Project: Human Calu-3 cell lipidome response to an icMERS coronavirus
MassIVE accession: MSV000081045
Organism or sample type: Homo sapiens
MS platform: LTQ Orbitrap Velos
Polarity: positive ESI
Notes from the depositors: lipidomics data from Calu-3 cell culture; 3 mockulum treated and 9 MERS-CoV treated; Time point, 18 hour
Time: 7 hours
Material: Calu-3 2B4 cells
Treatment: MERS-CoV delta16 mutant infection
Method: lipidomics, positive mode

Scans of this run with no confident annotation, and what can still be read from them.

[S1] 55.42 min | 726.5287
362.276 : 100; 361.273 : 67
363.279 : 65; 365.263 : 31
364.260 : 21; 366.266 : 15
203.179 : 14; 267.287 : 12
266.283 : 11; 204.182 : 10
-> Tentative composition C41H75NO7P+. What was isolated is the M+2 isotope of that ion.

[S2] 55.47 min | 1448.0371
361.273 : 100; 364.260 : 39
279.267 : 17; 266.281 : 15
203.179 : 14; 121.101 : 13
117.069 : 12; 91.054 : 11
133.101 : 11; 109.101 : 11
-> A weak lead: PE O-36:5, C41H74NO7P, [2M+H]+. Another ion of the same compound would help confirm this.
Peak formulas, by exact mass: 91.054 C7H7+; 109.101 C8H13+; 117.069 C9H9+; 121.101 C9H13+; 133.101 C10H13+; 203.179 C15H23+; 279.267 C19H35O+; 361.273 C23H37O3+; 364.260 C18H39NO4P+

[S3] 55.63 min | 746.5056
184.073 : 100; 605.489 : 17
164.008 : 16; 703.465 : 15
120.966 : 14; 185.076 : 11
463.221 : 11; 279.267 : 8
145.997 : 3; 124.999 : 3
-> Tentative composition C41H74NNaO7P+.
Peak formulas, by exact mass: 164.008 C2H8NNaO4P+; 279.267 C19H35O+; 463.221 C23H37NaO6P+; 605.489 C39H66NaO3+ (C2H8NO4P lost); 703.465 C39H69NaO7P+ (C2H5N lost)

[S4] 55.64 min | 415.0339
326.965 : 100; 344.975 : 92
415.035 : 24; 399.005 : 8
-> Reads as inorganic or metal-containing ion.

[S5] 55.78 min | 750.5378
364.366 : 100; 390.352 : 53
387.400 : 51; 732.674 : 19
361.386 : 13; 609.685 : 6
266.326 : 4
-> Composition C43H77NO7P+; not identified further. This scan alone may not settle the call. Some main peaks are unassigned, so the spectrum may be mixed.

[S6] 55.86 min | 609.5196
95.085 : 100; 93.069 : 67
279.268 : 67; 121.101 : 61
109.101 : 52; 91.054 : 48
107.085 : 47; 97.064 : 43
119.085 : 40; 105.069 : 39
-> Tentative formulas, best first: C41H69O3+ 0.88. The first would be C41H68O3 as [M+H]+. Assuming C41H69O3+: assigned ions: 279.268 C19H35O+, 121.101 C9H13+, 119.085 C9H11+, 109.101 C8H13+, 107.085 C8H11+, 105.069 C8H9+, 97.064 C6H9O+, 95.085 C7H11+, 93.069 C7H9+, 91.054 C7H7+.

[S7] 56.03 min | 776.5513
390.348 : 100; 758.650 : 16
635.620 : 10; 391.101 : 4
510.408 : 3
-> Tentative composition C45H79NO7P+. This scan alone may not settle the call.

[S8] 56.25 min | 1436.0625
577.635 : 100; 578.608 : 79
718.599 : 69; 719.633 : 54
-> Tentative composition C78H153N2O16P2+. Another ion of the same compound would help confirm this. Some main peaks are unassigned, so the spectrum may be mixed.
